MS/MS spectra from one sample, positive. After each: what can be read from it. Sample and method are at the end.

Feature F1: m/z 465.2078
strong (>30%): 303.155 [C13H23N2O6+] 465.207 [C19H33N2O11+ (precursor)]
medium (5-30%): 235.107 [C12H15N2O3+] 98.060 [C5H8NO+] 116.071 [C5H10NO2+]
weak (<5%): 285.144 [C13H21N2O5+] 250.107
Call: Tentatively COC1=C(NC(CCC(N)=O)COC2OC(CO)C(O)C(O)C2O)CC(O)(CO)CC1=O or a related isomer (C19H32N2O11, [M+H]+). Elutes at 1.9 min.
Ranked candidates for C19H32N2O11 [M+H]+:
  COC1=C(NC(CCC(N)=O)COC2OC(CO)C(O)C(O)C2O)CC(O)(CO)CC1=O (0.26)
  COC1=C(NC(CCC(N)=O)COC2C(CO)OC(O)C(O)C2O)CC(O)(CO)CC1=O (0.13)
  not listed (0.61)

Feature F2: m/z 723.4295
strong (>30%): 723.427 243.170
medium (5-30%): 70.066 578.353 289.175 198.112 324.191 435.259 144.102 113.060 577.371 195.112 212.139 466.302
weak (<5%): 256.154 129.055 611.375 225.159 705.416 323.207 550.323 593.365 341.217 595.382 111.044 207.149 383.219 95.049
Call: Precursor loses C6H10O4 to 577.371. By mass alone: 70.066 C4H8N+. Often a marker: 70.066 (proline immonium); isomers are possible. No confident formula. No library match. Elutes at 1.9 min.

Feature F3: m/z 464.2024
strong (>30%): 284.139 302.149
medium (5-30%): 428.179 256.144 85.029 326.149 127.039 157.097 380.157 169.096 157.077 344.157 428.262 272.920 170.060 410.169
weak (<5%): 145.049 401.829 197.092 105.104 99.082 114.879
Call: Precursor loses C6H10O5 to 302.149, C6H12O6 to 284.139. By mass alone: 85.029 C4H5O2+. No confident formula. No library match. Elutes at 3.4 min.

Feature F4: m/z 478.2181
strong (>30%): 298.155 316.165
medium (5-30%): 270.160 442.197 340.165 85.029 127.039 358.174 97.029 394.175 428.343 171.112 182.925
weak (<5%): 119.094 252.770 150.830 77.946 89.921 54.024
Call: Ion formula probably C21H34NO11+. What was isolated is the M+2 isotope of that ion. Elutes at 3.8 min.

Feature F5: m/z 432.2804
strong (>30%): 89.060 [C4H9O2+ from *CCOCCO] 133.086 [C6H13O3+ from *CCOCCOCCO]
medium (5-30%): 177.112 [C8H17O4+ from *CCOCCOCCOCCO] 415.252
weak (<5%): 221.138 [C10H21O5+ from *CCOCCOCCOCCOCCO] 87.044 [C4H7O2+] 371.229 107.070
Call: [M+NH4]+ of C18H38O10, probably Nonaethylene glycol, OCCOCCOCCOCCOCCOCCOCCOCCOCCO. Likely class: Organooxygen compounds. Elutes at 3.9 min.
Ranked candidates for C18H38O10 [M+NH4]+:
  Nonaethylene glycol, OCCOCCOCCOCCOCCOCCOCCOCCOCCO (0.88)
  not listed (0.12)

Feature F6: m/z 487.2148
strong (>30%): 487.214 [C21H36NaO11+ (precursor)] 333.079 [C11H18NaO10+]
medium (5-30%): 335.094 [C11H20NaO10+] 103.039 [C4H7O3+]
weak (<5%): 428.400 175.112 83.060 56.040
Call: Ion formula probably C21H36NaO11+. Elutes at 4.2 min.
Ranked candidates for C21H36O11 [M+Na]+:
  C=CC(C)(CCC=C(C)CO)OC1OC(COC2OCC(O)C(O)C2O)C(O)C(O)C1O (0.20)
  not listed (0.80)

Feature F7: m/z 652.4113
strong (>30%): 89.060 [C4H9O2+ from *CCOCCO] 133.086 [C6H13O3+ from *CCOCCOCCO]
medium (5-30%): 177.112 [C8H17O4+ from *CCOCCOCCOCCO] 87.045 [C4H7O2+] 214.235 457.973 473.982
weak (<5%): 255.761 107.132 67.022
Call: [M+NH4]+ of C28H58O15, probably HO-PEG14-OH, OCCOCCOCCOCCOCCOCCOCCOCCOCCOCCOCCOCCOCCOCCO. Likely class: Organooxygen compounds. Elutes at 4.4 min.
Ranked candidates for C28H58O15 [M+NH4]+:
  HO-PEG14-OH, OCCOCCOCCOCCOCCOCCOCCOCCOCCOCCOCCOCCOCCOCCO (0.85)
  not listed (0.15)

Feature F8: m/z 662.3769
strong (>30%): 662.374 [C32H56NO13+ (precursor)] 113.060 [C6H9O2+] 532.312 [C26H46NO10+] 550.322 [C26H48NO11+]
medium (5-30%): 98.060 341.219 [C15H33O8+] 324.191 644.365 [C32H54NO12+ loss of H2O] 212.139 95.049 [C6H7O+] 323.207 [C15H31O7+] 322.164 195.113 435.259 [C21H39O9+] 533.293 133.086 [C6H13O3+] 393.212 [C18H33O9+] 544.192
weak (<5%): 349.188 [C16H29O8+] 182.804 196.874 170.962
Call: Ion formula probably C32H56NO13+. A better scan would help confirm this. Elutes at 4.5 min.

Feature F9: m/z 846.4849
strong (>30%): 469.331 [C30H45O4+] 423.325 205.158 [C14H21O+] 451.321 [C30H43O3+] 85.029 [C4H5O2+]
medium (5-30%): 145.049 [C6H9O4+] 405.313 219.174 [C15H23O+] 631.385 127.039 [C6H7O3+] 201.163 [C15H21+] 439.320 [C29H43O3+] 125.096 [C8H13O+] 187.148 199.148 [C15H19+] 175.148 [C13H19+] 217.158 [C15H21O+] 163.059 425.340 407.330 [C29H43O+] 395.330 [C28H43O+] 173.132 [C13H17+] 213.163 393.313 189.164 [C14H21+] 97.029 [C5H5O2+] 119.086 [C9H11+] 159.117 [C12H15+]
Call: Tentatively CC1(C)CCC2(C(=O)OC3OC(CO)C(O)C(O)C3OC3OC(CO)C(O)C(O)C3O)CCC3(C)C(=CCC4C5(C)CC(O)C(O)C(C)(CO)C5CCC43C)C2C1O or a related isomer (C42H68O16, [M+NH4]+). Elutes at 4.8 min.

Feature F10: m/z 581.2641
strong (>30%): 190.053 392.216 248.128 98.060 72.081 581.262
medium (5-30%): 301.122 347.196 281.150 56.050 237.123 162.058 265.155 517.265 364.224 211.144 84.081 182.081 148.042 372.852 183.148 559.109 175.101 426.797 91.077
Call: By mass alone: 98.060 C5H8NO+, 84.081 C5H10N+, 72.081 C4H10N+, 56.050 C3H6N+. Formula candidates: C35H37N2O6+, score 0.14. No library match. Elutes at 4.8 min.

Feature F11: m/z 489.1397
strong (>30%): 341.101 [C19H17O6+] 415.101
medium (5-30%): 313.107 [C18H17O5+] 300.100 371.111
weak (<5%): 343.118 [C19H19O6+] 387.102 181.050 [C9H9O4+] 397.096 413.085 268.070 339.083 161.025
Call: Ion formula probably C24H25O11+. Elutes at 4.8 min.

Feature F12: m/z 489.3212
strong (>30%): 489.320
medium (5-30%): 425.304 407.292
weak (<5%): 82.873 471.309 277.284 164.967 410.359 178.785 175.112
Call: Ion formula probably C29H45O6+. Elutes at 5.2 min.

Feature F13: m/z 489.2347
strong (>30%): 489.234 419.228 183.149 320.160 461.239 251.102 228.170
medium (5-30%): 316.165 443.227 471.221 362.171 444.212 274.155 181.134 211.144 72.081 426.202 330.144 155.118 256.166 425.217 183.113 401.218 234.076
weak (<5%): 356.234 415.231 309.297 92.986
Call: Precursor loses CO to 461.239. By mass alone: 72.081 C4H10N+. No confident formula. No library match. Elutes at 5.4 min.

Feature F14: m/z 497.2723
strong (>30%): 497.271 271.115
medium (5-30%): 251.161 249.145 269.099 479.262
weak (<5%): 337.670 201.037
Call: No confident formula. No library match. Elutes at 5.5 min.

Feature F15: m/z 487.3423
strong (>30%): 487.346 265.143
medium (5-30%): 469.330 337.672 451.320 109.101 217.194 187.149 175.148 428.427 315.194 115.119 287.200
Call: Ion formula probably C30H47O5+. Elutes at 5.9 min.

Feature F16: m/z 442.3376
strong (>30%): 59.050 [C3H7O+] 117.091 [C6H13O2+]
medium (5-30%): 175.132 [C9H19O3+] 425.309 233.174 115.076 [C6H11O2+] 57.034 [C3H5O+]
weak (<5%): 396.928 137.180 272.867 165.871 287.927 239.304
Call: Ion formula probably C21H48NO8+. This ion alone may not settle the call. Elutes at 6.2 min.

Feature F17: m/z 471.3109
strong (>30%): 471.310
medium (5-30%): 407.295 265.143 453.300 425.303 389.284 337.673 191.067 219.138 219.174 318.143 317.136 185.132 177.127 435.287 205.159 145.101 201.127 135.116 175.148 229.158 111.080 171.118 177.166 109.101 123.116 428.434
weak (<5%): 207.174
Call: Ion formula C29H43O5+; adduct and structure open. Elutes at 6.2 min.

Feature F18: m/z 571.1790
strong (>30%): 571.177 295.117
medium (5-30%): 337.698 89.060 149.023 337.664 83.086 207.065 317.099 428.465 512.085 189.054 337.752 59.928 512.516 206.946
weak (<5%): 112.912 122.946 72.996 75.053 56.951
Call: By mass alone: 89.060 C4H9O2+, 83.086 C6H11+. Often a marker: 89.060 (polyethylene glycol unit); isomers are possible. No confident formula. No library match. Elutes at 6.4 min.

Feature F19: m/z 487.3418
strong (>30%): 487.342 [C30H47O5+ (precursor)]
medium (5-30%): 319.303 469.380 423.325 [C29H43O2+ loss of CH2O2 + H2O] 151.075 [C9H11O2+] 95.086 [C7H11+] 189.163 201.164 [C15H21+] 175.148 [C13H19+] 318.299 219.174 441.334 119.086 [C9H11+] 187.148 [C14H19+] 405.314 [C29H41O+ loss of CH6O4] 217.158 [C15H21O+] 251.164 [C15H23O3+] 233.153 60.045 107.086 [C8H11+] 161.133 [C12H17+] 451.320 [C30H43O3+ loss of 2 H2O]
weak (<5%): 81.070 [C6H9+] 235.169 [C15H23O2+] 152.079 193.159 [C13H21O+] 191.179 [C14H23+] 109.101 [C8H13+]
Call: C30H47O5+; most likely C30H46O5 as [M+H]+. No structure assigned. Elutes at 6.9 min.

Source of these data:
Sample origin: Aucuba japonica
Acquired on: Orbitrap Fusion
Setting: botanical garden, adult live plants
Material: stem
Data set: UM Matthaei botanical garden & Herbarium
